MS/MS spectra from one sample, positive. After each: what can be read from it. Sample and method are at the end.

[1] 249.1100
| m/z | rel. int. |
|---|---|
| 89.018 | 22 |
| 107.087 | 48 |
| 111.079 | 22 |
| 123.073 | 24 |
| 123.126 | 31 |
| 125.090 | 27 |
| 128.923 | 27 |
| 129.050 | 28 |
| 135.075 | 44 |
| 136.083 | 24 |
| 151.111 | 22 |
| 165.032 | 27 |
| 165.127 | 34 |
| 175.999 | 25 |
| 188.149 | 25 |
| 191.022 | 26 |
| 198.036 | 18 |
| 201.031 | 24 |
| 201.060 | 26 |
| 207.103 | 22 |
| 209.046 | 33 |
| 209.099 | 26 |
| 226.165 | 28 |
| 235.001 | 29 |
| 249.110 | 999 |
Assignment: Ion formula C12H18NaO4+; adduct and structure open. This ion alone may not settle the call. RT 188 s.

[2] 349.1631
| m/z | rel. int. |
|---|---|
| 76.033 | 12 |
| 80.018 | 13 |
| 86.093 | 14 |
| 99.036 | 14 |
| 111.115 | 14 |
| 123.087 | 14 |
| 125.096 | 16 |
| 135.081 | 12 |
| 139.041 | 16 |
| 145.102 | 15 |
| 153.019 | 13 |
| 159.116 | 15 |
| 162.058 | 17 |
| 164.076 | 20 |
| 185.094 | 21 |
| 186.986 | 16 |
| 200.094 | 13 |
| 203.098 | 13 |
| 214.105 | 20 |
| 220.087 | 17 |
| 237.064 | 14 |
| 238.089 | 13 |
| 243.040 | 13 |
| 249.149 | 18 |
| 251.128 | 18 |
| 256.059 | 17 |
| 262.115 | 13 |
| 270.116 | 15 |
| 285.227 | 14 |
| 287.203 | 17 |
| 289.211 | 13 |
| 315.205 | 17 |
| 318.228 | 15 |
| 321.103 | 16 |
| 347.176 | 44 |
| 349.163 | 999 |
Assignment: Ion formula probably C19H25O6+. The call may need more than this one scan. RT 190 s.

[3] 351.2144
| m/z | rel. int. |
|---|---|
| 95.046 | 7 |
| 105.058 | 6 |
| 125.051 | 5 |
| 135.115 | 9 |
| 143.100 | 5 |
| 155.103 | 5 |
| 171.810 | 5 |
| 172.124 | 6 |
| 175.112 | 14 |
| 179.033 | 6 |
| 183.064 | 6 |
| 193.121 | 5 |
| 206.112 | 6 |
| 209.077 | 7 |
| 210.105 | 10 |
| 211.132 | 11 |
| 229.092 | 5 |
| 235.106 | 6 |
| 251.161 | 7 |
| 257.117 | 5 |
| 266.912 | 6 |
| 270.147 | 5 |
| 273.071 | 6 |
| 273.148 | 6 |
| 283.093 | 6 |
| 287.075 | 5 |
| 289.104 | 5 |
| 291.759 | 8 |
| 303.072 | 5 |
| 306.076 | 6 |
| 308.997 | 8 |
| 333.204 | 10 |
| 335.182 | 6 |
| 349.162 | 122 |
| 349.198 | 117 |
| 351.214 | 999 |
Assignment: Ion formula probably C18H32NaO5+. This scan alone may not settle the call. RT 191 s.

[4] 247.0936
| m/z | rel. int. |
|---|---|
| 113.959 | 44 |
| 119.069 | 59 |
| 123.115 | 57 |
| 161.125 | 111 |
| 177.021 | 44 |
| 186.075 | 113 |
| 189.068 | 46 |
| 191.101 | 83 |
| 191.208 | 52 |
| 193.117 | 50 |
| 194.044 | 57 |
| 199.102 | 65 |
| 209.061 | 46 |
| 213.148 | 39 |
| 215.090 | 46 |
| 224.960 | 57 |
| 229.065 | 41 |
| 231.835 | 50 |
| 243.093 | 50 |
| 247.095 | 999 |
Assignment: Ion formula probably C12H16NaO4+. This scan alone may not settle the call. RT 192 s.

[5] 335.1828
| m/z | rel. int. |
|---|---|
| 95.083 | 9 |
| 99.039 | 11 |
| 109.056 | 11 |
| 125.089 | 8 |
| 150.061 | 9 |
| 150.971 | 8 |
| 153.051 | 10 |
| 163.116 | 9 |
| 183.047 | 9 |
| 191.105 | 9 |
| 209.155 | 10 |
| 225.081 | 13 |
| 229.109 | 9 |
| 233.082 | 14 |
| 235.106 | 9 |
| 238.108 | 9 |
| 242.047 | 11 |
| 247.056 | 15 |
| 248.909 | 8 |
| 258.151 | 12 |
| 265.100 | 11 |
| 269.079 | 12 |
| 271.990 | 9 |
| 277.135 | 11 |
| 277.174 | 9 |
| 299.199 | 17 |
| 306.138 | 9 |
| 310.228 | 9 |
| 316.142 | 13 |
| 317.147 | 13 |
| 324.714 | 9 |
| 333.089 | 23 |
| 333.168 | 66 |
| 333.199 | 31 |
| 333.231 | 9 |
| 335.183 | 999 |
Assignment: Ion formula probably C17H28NaO5+. This ion alone may not settle the call. RT 194 s.

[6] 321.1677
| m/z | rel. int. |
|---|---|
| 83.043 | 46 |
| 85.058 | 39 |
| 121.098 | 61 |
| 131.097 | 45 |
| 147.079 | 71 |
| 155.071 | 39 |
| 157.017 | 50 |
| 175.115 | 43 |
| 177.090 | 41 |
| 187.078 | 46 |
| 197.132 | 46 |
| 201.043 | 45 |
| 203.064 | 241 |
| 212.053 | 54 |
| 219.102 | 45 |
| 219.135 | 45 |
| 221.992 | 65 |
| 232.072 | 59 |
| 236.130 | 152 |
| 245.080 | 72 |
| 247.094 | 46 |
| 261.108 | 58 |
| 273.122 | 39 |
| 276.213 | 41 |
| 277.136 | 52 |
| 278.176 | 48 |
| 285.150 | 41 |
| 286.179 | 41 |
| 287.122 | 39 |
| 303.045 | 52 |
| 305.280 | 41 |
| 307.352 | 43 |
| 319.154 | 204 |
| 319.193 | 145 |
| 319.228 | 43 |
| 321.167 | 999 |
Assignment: Ion formula probably C13H25N2O7+. The call may need more than this one scan. RT 194 s.

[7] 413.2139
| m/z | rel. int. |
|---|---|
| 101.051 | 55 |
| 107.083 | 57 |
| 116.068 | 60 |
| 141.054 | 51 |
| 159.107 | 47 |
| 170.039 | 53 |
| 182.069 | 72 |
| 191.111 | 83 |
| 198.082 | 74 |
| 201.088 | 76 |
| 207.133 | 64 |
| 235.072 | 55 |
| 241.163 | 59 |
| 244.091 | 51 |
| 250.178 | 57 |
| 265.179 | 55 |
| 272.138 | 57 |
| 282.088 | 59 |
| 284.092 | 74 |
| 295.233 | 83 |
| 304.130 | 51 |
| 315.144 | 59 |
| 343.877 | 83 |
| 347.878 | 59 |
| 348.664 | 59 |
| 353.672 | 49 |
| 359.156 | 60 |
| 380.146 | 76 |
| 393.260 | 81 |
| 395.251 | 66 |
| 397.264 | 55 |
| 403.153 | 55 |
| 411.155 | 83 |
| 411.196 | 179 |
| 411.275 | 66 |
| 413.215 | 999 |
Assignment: Ion formula C19H34NaO8+; adduct and structure open. This ion alone may not settle the call. RT 195 s.

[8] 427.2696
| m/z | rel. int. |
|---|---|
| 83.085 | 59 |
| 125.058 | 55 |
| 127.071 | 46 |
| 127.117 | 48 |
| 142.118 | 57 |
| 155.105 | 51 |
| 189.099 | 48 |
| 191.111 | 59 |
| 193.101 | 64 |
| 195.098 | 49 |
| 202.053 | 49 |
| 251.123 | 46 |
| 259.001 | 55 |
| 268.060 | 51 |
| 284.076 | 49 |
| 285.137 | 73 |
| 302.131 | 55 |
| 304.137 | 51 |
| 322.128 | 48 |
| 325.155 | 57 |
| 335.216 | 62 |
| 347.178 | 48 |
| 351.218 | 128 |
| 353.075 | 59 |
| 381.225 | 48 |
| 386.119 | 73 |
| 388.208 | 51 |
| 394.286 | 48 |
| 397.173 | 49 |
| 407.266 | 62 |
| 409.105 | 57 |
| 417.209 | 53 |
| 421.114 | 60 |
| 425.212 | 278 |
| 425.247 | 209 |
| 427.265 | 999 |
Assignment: Losses from the precursor: C2H6O to 381.225. Low-mass fragments fit 83.085 C6H11+. RT 196 s.

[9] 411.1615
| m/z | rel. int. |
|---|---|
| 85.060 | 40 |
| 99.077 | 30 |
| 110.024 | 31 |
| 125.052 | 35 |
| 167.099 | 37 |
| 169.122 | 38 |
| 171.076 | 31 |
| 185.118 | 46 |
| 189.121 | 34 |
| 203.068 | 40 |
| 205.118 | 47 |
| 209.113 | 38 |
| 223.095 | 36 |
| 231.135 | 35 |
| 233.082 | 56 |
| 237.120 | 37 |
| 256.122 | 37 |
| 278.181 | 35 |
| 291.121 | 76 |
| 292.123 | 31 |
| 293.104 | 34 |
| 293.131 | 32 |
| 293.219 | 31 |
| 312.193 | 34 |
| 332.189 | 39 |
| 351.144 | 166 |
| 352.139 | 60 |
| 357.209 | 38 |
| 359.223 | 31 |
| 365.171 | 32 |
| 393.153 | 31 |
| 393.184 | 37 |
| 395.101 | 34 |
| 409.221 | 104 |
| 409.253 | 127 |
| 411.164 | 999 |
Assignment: Ion formula probably C18H28NaO9+. This scan alone may not settle the call. RT 197 s.

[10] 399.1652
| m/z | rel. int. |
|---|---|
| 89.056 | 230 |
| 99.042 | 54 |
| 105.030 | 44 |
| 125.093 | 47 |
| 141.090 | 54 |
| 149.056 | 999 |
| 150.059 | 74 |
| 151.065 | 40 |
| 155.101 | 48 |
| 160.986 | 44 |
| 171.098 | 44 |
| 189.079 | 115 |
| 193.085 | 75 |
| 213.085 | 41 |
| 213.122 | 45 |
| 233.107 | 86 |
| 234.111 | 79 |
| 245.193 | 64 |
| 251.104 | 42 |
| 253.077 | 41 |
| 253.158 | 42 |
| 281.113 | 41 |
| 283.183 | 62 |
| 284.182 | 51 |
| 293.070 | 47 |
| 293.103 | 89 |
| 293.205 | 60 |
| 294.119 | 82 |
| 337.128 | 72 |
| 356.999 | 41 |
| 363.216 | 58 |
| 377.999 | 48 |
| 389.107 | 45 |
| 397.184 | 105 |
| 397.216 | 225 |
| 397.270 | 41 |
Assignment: Ion formula C19H27O9+; adduct and structure open. This scan alone may not settle the call. Some main peaks are unassigned, so the spectrum may be mixed. RT 198 s.

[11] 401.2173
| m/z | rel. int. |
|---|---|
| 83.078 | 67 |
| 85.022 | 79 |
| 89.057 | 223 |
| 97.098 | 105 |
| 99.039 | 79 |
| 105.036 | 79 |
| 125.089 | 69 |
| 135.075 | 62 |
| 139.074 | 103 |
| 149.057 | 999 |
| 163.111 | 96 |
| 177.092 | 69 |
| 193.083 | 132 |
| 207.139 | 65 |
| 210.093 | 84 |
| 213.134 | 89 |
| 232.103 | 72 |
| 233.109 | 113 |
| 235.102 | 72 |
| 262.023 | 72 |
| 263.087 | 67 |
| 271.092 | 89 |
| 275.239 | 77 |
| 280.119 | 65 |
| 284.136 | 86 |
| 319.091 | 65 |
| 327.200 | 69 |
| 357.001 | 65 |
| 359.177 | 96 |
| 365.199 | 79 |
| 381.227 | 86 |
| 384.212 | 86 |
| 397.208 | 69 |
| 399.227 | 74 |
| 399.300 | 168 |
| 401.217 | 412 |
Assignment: Ion formula probably C20H33O8+. This ion alone may not settle the call. Some main peaks are unassigned, so the spectrum may be mixed. RT 199 s.

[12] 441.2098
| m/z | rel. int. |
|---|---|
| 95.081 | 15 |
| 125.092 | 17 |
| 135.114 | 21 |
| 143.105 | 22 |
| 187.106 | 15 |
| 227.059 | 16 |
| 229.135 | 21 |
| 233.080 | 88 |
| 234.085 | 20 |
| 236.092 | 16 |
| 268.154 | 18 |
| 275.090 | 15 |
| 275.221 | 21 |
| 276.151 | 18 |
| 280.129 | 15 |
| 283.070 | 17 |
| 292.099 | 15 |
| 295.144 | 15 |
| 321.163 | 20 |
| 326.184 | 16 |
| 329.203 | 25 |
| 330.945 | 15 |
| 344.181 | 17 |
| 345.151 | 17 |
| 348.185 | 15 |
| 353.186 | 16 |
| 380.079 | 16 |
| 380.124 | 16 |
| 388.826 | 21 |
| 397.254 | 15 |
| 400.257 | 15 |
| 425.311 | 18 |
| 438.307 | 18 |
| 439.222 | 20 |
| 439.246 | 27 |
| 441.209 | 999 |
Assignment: Ion formula C20H34NaO9+; adduct and structure open. This scan alone may not settle the call. RT 201 s.

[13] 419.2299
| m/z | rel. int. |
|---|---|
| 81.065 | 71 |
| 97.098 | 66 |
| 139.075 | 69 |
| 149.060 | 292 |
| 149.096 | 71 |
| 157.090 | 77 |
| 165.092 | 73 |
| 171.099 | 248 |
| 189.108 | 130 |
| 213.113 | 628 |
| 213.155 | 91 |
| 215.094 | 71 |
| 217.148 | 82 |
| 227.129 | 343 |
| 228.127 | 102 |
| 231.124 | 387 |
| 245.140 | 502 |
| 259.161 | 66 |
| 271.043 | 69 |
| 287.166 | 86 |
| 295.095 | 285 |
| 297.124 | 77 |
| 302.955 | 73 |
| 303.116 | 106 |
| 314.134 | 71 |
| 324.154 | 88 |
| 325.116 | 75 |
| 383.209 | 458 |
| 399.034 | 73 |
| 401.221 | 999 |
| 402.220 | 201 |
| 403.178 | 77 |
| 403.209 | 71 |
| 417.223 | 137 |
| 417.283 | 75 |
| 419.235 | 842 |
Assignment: Losses from the precursor: H2O to 401.221, 2 H2O to 383.209. RT 201 s.

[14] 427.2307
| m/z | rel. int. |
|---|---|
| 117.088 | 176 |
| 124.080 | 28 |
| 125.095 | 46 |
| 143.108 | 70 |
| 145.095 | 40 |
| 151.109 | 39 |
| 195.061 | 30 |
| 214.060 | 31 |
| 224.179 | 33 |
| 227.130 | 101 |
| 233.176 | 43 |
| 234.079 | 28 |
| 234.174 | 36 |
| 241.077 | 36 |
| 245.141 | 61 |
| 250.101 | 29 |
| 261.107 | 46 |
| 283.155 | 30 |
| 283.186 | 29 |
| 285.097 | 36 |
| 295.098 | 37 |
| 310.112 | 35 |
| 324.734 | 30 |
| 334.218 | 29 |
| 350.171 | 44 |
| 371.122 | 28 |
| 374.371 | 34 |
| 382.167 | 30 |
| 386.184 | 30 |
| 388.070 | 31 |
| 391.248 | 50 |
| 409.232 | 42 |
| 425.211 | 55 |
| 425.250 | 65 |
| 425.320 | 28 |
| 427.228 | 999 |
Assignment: Ion formula C20H36NaO8+; adduct and structure open. This ion alone may not settle the call. RT 202 s.

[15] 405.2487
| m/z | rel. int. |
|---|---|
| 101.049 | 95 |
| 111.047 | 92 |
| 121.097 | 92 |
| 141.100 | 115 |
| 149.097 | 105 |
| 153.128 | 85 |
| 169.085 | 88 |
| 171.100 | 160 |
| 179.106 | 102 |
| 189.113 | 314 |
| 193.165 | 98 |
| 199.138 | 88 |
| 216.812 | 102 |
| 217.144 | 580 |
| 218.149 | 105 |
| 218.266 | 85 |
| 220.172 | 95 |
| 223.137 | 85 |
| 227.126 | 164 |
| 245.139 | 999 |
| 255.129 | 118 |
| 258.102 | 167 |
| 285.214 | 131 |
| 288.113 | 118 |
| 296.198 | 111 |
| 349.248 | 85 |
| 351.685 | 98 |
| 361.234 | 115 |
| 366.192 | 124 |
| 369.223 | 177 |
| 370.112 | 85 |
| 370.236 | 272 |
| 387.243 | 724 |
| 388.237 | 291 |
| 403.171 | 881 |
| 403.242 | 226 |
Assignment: Ion formula C20H37O8+; adduct and structure open. This scan alone may not settle the call. RT 202 s.

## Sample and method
Species: Homo sapiens
MS platform: maXis
Study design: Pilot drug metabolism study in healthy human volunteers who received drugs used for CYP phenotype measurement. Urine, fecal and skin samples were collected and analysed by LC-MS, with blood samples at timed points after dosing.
Sample metadata: material: skin; clinical group: healthy
Dataset: DrugMetabolism
Tags: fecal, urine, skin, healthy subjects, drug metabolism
